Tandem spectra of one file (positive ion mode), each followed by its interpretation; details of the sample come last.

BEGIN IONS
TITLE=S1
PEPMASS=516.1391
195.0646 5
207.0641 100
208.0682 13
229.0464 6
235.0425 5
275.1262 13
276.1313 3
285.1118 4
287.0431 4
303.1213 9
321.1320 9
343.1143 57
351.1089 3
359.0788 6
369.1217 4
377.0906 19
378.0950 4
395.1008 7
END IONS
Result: Ranked ion formulas (unconfirmed): C27H22N3O8+ (92% of fragment height). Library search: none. Retention 3.9 min.

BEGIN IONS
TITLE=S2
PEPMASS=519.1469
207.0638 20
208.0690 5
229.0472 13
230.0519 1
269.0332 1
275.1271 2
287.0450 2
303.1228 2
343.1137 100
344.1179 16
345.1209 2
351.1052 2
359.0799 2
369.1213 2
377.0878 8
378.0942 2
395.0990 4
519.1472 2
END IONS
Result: Likely mycophenolic acid acyl glucuronide, COc1c(C)c2c(c(O)c1CC=C(C)CCC(=O)OC1OC(C(=O)O)C(O)C(O)C1O)C(=O)OC2 or a close isomer (C23H28O12, [M+Na]+). Retention 3.9 min.
Possible structures for C23H28O12 [M+Na]+ (probability): 73% mycophenolic acid acyl glucuronide, COc1c(C)c2c(c(O)c1CC=C(C)CCC(=O)OC1OC(C(=O)O)C(O)C(O)C1O)C(=O)OC2; 11% mycophenolic acid glucuronide, COc1c(C)c2c(c(OC3OC(C(=O)O)C(O)C(O)C3O)c1CC=C(C)CCC(=O)O)C(=O)OC2; 16% something else
Assigned peaks: 207.0638: C11H11O4+; 229.0472: C13H9O4+; 343.1137: C17H20NaO6+; 519.1472: C23H28NaO12+ (precursor)

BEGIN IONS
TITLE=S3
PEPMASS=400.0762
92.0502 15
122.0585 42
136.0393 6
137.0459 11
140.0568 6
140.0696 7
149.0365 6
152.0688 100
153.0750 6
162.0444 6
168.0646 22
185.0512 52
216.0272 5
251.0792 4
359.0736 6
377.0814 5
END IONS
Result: Likely COc1ccnc(CS(=O)(=O)c2nc3ccc(OC(F)F)cc3[nH]2)c1OC (C16H15F2N3O5S, [M+H]+). Class: Benzimidazoles. Retention 3.9 min.
Possible structures for C16H15F2N3O5S [M+H]+ (probability): 76% COc1ccnc(CS(=O)(=O)c2nc3ccc(OC(F)F)cc3[nH]2)c1OC; 3% COc1cc[n+]([O-])c(CS(=O)c2nc3ccc(OC(F)F)cc3[nH]2)c1OC; 21% something else
Assigned peaks: 92.0502: C3H7FNO+; 122.0585: C7H8NO+; 137.0459: C7H7NO2+•; 140.0696: C7H10NO2+ (*c1nccc(OC)c1OC); 149.0365: C4H9N2O2S+; 152.0688: C8H10NO2+ (*Cc1nccc(OC)c1OC); 162.0444: C8H5FN3+; 185.0512: C8H7F2N2O+ (*c1nc2ccc(OC(F)F)cc2[nH]1); 251.0792: C15H11N2O2+

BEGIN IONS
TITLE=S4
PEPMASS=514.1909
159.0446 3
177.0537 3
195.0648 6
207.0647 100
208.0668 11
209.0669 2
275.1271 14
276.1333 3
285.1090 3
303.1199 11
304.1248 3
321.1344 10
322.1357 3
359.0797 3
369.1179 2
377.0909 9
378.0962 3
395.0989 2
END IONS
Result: [M+NH4]+ of C23H28O12; a weak lead is mycophenolic acid acyl glucuronide, COc1c(C)c2c(c(O)c1CC=C(C)CCC(=O)OC1OC(C(=O)O)C(O)C(O)C1O)C(=O)OC2 or something close to it. Retention 3.9 min.
Possible structures for C23H28O12 [M+NH4]+ (probability): 69% mycophenolic acid acyl glucuronide, COc1c(C)c2c(c(O)c1CC=C(C)CCC(=O)OC1OC(C(=O)O)C(O)C(O)C1O)C(=O)OC2; 14% mycophenolic acid glucuronide, COc1c(C)c2c(c(OC3OC(C(=O)O)C(O)C(O)C3O)c1CC=C(C)CCC(=O)O)C(=O)OC2; 17% something else
Assigned peaks: 195.0648: C10H11O4+; 207.0647: C11H11O4+; 275.1271: C16H19O4+; 303.1199: C17H19O5+

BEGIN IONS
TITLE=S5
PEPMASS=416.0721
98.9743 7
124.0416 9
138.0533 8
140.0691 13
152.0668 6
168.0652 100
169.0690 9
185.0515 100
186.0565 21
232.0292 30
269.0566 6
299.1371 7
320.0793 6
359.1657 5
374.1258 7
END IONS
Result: Likely COc1cc[n+]([O-])c(CS(=O)(=O)c2nc3ccc(OC(F)F)cc3[nH]2)c1OC (C16H15F2N3O6S, [M+H]+). Class: Benzimidazoles. Retention 4.0 min.
Possible structures for C16H15F2N3O6S [M+H]+ (probability): 72% COc1cc[n+]([O-])c(CS(=O)(=O)c2nc3ccc(OC(F)F)cc3[nH]2)c1OC; 28% something else
Assigned peaks: 98.9743: H3O4S+; 124.0416: C3H10NO2S+; 138.0533: C7H8NO2+; 140.0691: C7H10NO2+; 185.0515: C8H7F2N2O+ (*c1nc2ccc(OC(F)F)cc2[nH]1)

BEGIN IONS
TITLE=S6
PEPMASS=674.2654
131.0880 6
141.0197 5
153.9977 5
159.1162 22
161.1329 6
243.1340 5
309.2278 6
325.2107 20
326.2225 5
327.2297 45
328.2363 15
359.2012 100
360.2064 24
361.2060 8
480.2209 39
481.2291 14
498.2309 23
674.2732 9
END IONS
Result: Neutral losses: C6H8O6 to 498.2309. Fragments with one fitting formula: 159.1162 C12H15+. Formula: undetermined. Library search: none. Retention 4.1 min.

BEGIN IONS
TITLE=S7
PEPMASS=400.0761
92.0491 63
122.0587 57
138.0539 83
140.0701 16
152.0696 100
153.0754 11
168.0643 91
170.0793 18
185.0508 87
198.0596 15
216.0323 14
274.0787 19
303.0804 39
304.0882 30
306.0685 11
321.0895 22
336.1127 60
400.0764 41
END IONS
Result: Likely COc1ccnc(CS(=O)(=O)c2nc3ccc(OC(F)F)cc3[nH]2)c1OC (C16H15F2N3O5S, [M+H]+). Retention 4.1 min.
Possible structures for C16H15F2N3O5S [M+H]+ (probability): 80% COc1ccnc(CS(=O)(=O)c2nc3ccc(OC(F)F)cc3[nH]2)c1OC; 20% something else
Assigned peaks: 122.0587: C7H8NO+; 138.0539: C7H8NO2+ (*c1nccc(OC)c1OC); 152.0696: C8H10NO2+ (*Cc1nccc(OC)c1OC); 198.0596: C9H8F2N2O+•; 274.0787: C14H13FN3S+; 321.0895: C15H13F2N3O3+•; 336.1127: C16H16F2N3O3+ (loss of O2S); 400.0764: C16H16F2N3O5S+ (precursor)

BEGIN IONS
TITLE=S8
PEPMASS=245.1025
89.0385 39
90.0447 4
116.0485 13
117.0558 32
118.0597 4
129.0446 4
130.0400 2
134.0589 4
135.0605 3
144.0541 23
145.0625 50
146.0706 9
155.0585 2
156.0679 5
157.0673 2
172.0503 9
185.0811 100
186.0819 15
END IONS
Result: Likely methyl (2E)-2-(phthalazin-1-ylhydrazinylidene)propanoate, COC(=O)C(C)=NNc1nncc2ccccc12 (C12H12N4O2, [M+H]+). Class: Diazines. Retention 4.1 min.
Possible structures for C12H12N4O2 [M+H]+ (probability): 76% methyl (2E)-2-(phthalazin-1-ylhydrazinylidene)propanoate, COC(=O)C(C)=NNc1nncc2ccccc12; 24% something else
Assigned peaks: 89.0385: C7H5+; 116.0485: C8H6N+; 117.0558: C8H7N+•; 134.0589: C8H8NO+; 144.0541: C8H6N3+ (*Nc1nncc2ccccc12); 145.0625: C8H7N3+•; 146.0706: C8H8N3+ (*Nc1nncc2ccccc12); 172.0503: C9H6N3O+ (loss of C3H7NO); 185.0811: C10H9N4+ (*C(C)=NNc1nncc2ccccc12)

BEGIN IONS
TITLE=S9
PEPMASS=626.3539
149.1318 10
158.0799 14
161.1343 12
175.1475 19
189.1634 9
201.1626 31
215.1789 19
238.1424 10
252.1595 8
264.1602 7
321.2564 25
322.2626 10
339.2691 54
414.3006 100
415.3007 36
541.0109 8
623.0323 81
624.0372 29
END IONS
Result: Likely formula C32H51NO11 ([M+H]+, ion C32H52NO11+). Retention 4.4 min.

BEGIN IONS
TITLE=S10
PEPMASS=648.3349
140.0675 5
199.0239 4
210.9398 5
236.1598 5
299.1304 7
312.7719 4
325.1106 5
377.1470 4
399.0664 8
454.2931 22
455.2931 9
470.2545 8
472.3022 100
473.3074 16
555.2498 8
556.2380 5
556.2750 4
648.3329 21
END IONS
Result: Likely formula C32H51NO11 ([M+Na]+, ion C32H51NNaO11+). This scan alone may not settle the call. Retention 4.5 min.
Possible structures for C32H51NO11 [M+Na]+ (probability): 12% Glycochenodeoxycholic acid 3-glucuronide, CC(CCC(=O)NCC(=O)O)C1CCC2C3C(O)CC4CC(OC5OC(C(=O)O)C(O)C(O)C5O)CCC4(C)C3CCC12C; 9% CC(CCC(=O)NCC(=O)O)C1CCC2C3CCC4CC(OC5OC(C(=O)O)C(O)C(O)C5O)CCC4(C)C3CC(O)C12C (in silico); 79% something else
Assigned peaks: 140.0675: C5H11NNaO2+; 236.1598: C12H23NNaO2+; 299.1304: C11H23O9+; 325.1106: C12H21O10+; 454.2931: C28H40NO4+; 455.2931: C23H44NaO7+; 470.2545: C20H40NO11+; 556.2750: C27H42NO11+ (loss of C5H9Na); 648.3329: C32H51NNaO11+ (precursor)

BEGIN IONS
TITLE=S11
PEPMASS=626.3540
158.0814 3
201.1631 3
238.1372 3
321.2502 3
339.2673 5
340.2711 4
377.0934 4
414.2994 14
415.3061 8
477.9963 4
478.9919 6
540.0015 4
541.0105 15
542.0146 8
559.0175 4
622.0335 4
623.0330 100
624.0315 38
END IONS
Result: Likely formula C32H51NO11 ([M+H]+, ion C32H52NO11+). Some main peaks are unassigned, so the spectrum may be mixed. Retention 4.5 min.

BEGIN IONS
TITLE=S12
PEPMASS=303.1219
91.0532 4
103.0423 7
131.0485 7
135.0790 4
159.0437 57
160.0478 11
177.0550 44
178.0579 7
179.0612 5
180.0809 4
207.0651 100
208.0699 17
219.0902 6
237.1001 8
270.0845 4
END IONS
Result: [M+H-H2O]+ of C17H20O6; a weak lead is mycophenolic acid, COc1c(C)c2c(c(O)c1CC=C(C)CCC(=O)O)C(=O)OC2 or something close to it. Another ion of the same compound would help confirm this. Retention 4.9 min.
Assigned peaks: 131.0485: C9H7O+; 159.0437: C10H7O2+; 207.0651: C11H11O4+ (loss of C6H8O)

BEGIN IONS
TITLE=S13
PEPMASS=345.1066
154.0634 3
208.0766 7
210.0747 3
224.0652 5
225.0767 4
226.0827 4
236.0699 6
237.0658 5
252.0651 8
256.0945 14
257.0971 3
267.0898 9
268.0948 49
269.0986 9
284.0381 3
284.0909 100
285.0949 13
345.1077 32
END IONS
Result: Likely Dehydronifedipine, COC(=O)c1c(C)nc(C)c(C(=O)OC)c1-c1ccccc1[N+](=O)[O-] (C17H16N2O6, [M+H]+). Retention 5.0 min.
Possible structures for C17H16N2O6 [M+H]+ (probability): 72% Dehydronifedipine, COC(=O)c1c(C)nc(C)c(C(=O)OC)c1-c1ccccc1[N+](=O)[O-]; 4% COC(=O)c1c(C)nc(C)c(C(=O)OC)c1-c1cccc([N+](=O)[O-])c1; 24% something else
Assigned peaks: 236.0699: C15H10NO2+; 237.0658: C14H9N2O2+; 252.0651: C15H10NO3+ (loss of C2H7NO3); 256.0945: C15H14NO3+ (loss of C2H3NO3); 268.0948: C16H14NO3+ (loss of CH3NO3); 284.0909: C16H14NO4+ (loss of CH3NO2); 345.1077: C17H17N2O6+ (precursor)

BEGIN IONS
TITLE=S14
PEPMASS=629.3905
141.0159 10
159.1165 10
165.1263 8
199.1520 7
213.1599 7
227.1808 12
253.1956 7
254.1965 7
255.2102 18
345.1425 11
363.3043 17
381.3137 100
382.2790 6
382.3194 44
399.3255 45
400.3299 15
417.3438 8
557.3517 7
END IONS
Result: Composition C33H57O11+; not identified further. This scan alone may not settle the call. Retention 5.0 min.

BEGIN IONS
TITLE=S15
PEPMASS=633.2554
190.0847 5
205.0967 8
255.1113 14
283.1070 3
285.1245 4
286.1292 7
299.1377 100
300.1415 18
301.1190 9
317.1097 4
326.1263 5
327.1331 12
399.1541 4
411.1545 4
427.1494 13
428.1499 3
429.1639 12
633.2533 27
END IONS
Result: Ion formula probably C33H37N4O9+. Retention 5.2 min.
Assigned peaks: 190.0847: C11H12NO2+; 205.0967: C11H13N2O2+; 255.1113: C15H15N2O2+; 299.1377: C17H19N2O3+; 317.1097: C16H17N2O5+; 326.1263: C21H16N3O+; 327.1331: C18H19N2O4+; 399.1541: C21H23N2O6+; 411.1545: C22H23N2O6+; 429.1639: C22H25N2O7+; 633.2533: C33H37N4O9+ (precursor)

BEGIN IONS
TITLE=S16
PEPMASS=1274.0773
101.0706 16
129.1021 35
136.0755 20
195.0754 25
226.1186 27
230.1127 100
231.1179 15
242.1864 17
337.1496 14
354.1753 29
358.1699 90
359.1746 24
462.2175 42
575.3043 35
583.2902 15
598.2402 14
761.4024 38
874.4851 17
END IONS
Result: Fragments with one fitting formula: 136.0755 C8H10NO+, 129.1021 C6H13N2O+, 101.0706 C4H9N2O+. Often a marker: 136.0755 (tyrosine immonium); isomers are possible. Formula: undetermined. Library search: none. Retention 5.3 min.

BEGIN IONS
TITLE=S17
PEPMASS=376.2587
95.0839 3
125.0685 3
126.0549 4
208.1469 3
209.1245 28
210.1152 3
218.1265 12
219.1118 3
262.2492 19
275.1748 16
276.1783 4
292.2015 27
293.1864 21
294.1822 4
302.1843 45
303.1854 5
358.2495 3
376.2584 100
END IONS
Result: Tentatively CC(C)(C)C(=O)Nc1cc(NC(=O)C(C)(C)C)cc(NC(=O)C(C)(C)C)c1 (C21H33N3O3, [M+H]+). Class: Benzene and substituted derivatives. Retention 5.4 min.
Possible structures for C21H33N3O3 [M+H]+ (probability): 69% CC(C)(C)C(=O)Nc1cc(NC(=O)C(C)(C)C)cc(NC(=O)C(C)(C)C)c1; 31% something else
Assigned peaks: 126.0549: C6H8NO2+; 218.1265: C12H16N3O+; 219.1118: C12H15N2O2+; 275.1748: C16H23N2O2+; 293.1864: C19H23N3+•; 294.1822: C20H24NO+ (loss of CH10N2O2); 302.1843: C17H24N3O2+ (loss of C4H10O); 376.2584: C21H34N3O3+ (precursor)

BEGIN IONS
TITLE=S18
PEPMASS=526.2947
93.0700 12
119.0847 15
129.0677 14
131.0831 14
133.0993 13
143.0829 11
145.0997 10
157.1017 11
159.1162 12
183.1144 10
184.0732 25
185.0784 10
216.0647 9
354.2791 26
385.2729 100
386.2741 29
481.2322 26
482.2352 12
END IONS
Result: Composition C27H45NO7P+; not identified further. This scan alone may not settle the call. Retention 6.2 min.
Assigned peaks: 93.0700: C7H9+; 119.0847: C9H11+; 145.0997: C11H13+; 159.1162: C12H15+; 183.1144: C7H20O3P+; 184.0732: C5H15NO4P+; 216.0647: C12H10NO3+; 354.2791: C24H36NO+; 385.2729: C25H37O3+; 481.2322: C25H38O7P+ (loss of C2H7N)

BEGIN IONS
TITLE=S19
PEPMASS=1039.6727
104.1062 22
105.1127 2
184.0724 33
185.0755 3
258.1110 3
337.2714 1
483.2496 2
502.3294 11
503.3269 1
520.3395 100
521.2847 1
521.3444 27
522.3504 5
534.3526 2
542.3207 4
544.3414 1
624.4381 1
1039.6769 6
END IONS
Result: Ion formula probably C52H101N2O14P2+. Some main peaks are unassigned, so the spectrum may be mixed. Retention 6.4 min.

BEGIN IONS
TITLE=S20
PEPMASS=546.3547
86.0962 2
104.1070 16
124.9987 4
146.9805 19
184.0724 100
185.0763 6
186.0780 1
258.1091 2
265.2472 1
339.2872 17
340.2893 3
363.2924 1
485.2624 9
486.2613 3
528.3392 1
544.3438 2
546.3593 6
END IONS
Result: Likely the lipid LPC 20:3 (C28H52NO7P, [M+H]+). Retention 6.6 min.
Assigned peaks: 104.1070: C5H14NO+; 124.9987: C2H6O4P+; 184.0724: C5H15NO4P+; 339.2872: C21H39O3+

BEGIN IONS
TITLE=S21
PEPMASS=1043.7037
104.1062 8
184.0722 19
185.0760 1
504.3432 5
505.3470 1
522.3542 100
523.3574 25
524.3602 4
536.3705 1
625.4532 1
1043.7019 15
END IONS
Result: Composition C52H105N2O14P2+; not identified further. Some main peaks are unassigned, so the spectrum may be mixed. Retention 6.7 min.

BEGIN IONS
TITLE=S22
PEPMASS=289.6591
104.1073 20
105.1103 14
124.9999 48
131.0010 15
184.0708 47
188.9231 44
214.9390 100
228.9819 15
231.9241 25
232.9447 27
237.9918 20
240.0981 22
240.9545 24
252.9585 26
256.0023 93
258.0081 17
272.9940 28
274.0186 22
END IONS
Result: Formula: undetermined. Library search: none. Retention 6.7 min.

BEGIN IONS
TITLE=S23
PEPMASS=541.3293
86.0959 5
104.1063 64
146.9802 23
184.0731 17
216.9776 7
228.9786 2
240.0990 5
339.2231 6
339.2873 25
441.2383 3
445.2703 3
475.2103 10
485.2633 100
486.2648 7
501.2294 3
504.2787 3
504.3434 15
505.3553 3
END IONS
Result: Neutral losses: C4H8 to 485.2633. Fragments with one fitting formula: 104.1063 C5H14NO+. Often a marker: 104.1063 (choline); isomers are possible. Formula: undetermined. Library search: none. Retention 6.7 min.

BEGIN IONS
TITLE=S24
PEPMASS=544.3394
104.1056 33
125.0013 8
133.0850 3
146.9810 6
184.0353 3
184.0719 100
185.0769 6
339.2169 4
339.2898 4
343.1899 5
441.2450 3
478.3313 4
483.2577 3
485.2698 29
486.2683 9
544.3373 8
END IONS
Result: Likely the lipid LPC 20:4 (C28H50NO7P, [M+H]+). Retention 6.9 min.
Assigned peaks: 104.1056: C5H14NO+; 184.0719: C5H15NO4P+; 544.3373: C28H51NO7P+ (precursor)

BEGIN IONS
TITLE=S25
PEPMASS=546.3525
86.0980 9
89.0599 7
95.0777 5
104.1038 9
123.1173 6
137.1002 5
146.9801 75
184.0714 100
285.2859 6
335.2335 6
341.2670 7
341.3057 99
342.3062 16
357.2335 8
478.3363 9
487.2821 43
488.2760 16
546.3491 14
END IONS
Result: Tentatively the lipid LPC 20:3 (C28H52NO7P, [M+H]+). This scan alone may not settle the call. Retention 7.1 min.
Assigned peaks: 184.0714: C5H15NO4P+; 335.2335: C17H36O4P+; 341.2670: C20H37O4+; 341.3057: C24H39N+•; 488.2760: C24H43NO7P+ (loss of C4H10); 546.3491: C28H53NO7P+ (precursor)

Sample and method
Species: Homo sapiens
MS platform: maXis
Material: plasma
Dataset: S aureus infection biomarkers
Accession: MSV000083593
